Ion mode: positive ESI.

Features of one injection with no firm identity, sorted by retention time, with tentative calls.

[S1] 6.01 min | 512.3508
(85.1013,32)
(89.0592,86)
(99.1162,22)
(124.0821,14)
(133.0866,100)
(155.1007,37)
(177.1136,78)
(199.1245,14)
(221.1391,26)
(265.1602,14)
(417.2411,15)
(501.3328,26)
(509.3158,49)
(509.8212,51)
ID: Small ions: 85.1013 C6H13+.

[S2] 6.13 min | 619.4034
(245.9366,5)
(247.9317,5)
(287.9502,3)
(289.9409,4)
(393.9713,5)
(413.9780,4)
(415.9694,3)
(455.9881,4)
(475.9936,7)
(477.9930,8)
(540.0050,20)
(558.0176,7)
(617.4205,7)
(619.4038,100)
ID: Ion formula probably C30H60NaO11+. This scan alone may not settle the call.

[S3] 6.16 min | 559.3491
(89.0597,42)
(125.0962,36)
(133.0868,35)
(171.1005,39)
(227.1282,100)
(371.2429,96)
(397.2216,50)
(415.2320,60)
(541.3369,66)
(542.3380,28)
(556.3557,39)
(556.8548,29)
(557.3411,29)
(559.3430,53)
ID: Small ions: 125.0962 C8H13O+, 89.0597 C4H9O2+. Possible markers: 89.0597 (polyethylene glycol unit).
